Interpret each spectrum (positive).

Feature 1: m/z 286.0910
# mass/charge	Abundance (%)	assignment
271.956	8.1
269.977	29.5
110.059	100.0	C6H8NO+
108.069	4.3
84.959	4.1
57.069	13.0	C4H9+
56.964	5.0
ID: Best ion formula, uncertain: C12H16NO7+. (p = 0.85). RT 89 s.
Structure candidates for C12H15NO7 [M+H]+, most likely first: Nc1ccc(OC2OC(C(=O)O)C(O)C(O)C2O)cc1 (0.25); Nc1ccccc1OC1OC(C(=O)O)C(O)C(O)C1O (0.19); 6-(3-aminophenoxy)-3,4,5-trihydroxyoxane-2-carboxylic acid, Nc1cccc(OC2OC(C(=O)O)C(O)C(O)C2O)c1 (0.03); none of these (0.53)

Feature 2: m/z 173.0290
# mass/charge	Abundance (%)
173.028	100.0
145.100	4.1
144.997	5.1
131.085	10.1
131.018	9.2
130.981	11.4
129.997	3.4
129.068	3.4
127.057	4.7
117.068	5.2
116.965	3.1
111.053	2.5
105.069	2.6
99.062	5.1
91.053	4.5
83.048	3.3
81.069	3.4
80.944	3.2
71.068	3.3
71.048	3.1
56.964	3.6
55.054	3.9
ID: Losses from the precursor: C2H4 to 144.997, C2H2O to 131.018, C3H6 to 130.981. Formula: undetermined. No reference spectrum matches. RT 67 s.

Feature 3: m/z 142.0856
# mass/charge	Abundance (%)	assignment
129.078	19.6
126.090	5.0
126.054	4.6	C6H8NO2+ (CH4 lost)
98.096	37.3	C6H12N+ (CO2 lost)
98.059	23.2	C5H8NO+ (C2H4O lost)
85.028	18.1	C4H5O2+ (C3H7N lost)
84.080	100.0	C5H10N+ (C2H2O2 lost)
84.044	6.0	C4H6NO+ (C3H6O lost)
81.069	11.7	C6H9+ (CH3NO2 lost)
70.065	15.6	C4H8N+ (C3H4O2 lost)
60.080	6.0	C3H10N+ (C4H2O2 lost)
59.072	16.1
58.065	27.3	C3H8N+ (C4H4O2 lost)
56.049	7.1	C3H6N+ (C4H6O2 lost)
55.054	11.6	C4H7+ (C3H5NO2 lost)
ID: Best ion formula, uncertain: C7H12NO2+. (p = 0.76). RT 98 s.

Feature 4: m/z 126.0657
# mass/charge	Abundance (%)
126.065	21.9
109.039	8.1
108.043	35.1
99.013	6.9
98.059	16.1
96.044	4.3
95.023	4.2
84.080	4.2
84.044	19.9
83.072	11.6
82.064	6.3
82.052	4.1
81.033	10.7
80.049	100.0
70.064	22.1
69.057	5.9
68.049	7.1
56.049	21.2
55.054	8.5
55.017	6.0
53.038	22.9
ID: Likely formula C5H7N3O ([M+H]+, ion C5H8N3O+). RT 76 s.

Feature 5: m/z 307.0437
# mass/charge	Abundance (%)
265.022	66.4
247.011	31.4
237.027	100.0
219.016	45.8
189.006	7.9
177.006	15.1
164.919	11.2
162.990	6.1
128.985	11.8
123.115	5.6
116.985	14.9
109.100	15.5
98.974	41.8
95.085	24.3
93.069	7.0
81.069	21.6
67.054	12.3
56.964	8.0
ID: Small ions: 95.085 C7H11+, 93.069 C7H9+, 81.069 C6H9+, 67.054 C5H7+. Formula: undetermined. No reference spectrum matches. RT 86 s.

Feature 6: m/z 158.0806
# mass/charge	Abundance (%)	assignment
158.080	100.0	precursor
144.001	19.5
143.072	13.4
140.070	12.4	C7H10NO2+ (H2O lost)
130.064	17.2
129.985	34.1
115.969	10.9
112.965	12.0
112.075	48.9	C6H10NO+ (CH2O2 lost)
102.091	10.4	C5H12NO+ (C2O2 lost)
98.059	70.6	C5H8NO+ (C2H4O2 lost)
88.075	10.7	C4H10NO+ (C3H2O2 lost)
84.959	26.3
84.080	22.7	C5H10N+ (C2H2O3 lost)
84.044	31.3	C4H6NO+ (C3H6O2 lost)
82.065	13.2	C5H8N+ (C2H4O3 lost)
70.065	26.2	C4H8N+ (C3H4O3 lost)
68.049	10.7	C4H6N+ (C3H6O3 lost)
62.929	11.5
56.964	22.4
56.049	23.6	C3H6N+
55.054	10.4	C4H7+
ID: Best ion formula, uncertain: C7H12NO3+. (p = 0.58). RT 32 s.
Structure candidates for C7H11NO3 [M+H]+, most likely first: N-acetylproline, CC(=O)N1CCCC1C(=O)O (0.20); none of these (0.80)

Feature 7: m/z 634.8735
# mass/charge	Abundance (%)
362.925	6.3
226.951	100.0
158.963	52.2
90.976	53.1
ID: Reads as inorganic or metal-containing ion. (p = 0.80). RT 53 s.

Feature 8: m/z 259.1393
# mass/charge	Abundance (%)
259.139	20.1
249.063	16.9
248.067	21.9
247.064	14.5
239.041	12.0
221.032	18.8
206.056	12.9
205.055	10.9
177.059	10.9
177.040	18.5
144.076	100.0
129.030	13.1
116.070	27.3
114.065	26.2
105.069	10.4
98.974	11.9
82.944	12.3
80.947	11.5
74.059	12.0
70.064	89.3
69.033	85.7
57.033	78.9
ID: Small ions: 144.076 C5H10N3O2+, 116.070 C5H10NO2+, 114.065 C4H8N3O+, 105.069 C8H9+, 74.059 C3H8NO+, 70.064 C4H8N+, 69.033 C4H5O+, 57.033 C3H5O+. Commonly read as 70.064 (proline immonium), though other structures fit. Tentative formulas, best first: C10H19N4O4+ (51% of fragment height). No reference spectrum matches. RT 73 s.

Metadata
Organism or sample type: Homo sapiens
Instrument: Orbitrap Fusion Lumos
Preparation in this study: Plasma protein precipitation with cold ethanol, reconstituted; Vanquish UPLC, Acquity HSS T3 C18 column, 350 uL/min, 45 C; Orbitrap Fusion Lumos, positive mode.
Run details: material: plasma (NIST RM 8231 suite); group: suite 2 material A; extract: cold ethanol protein precipitation; method: C18 HSS T3, positive mode
Data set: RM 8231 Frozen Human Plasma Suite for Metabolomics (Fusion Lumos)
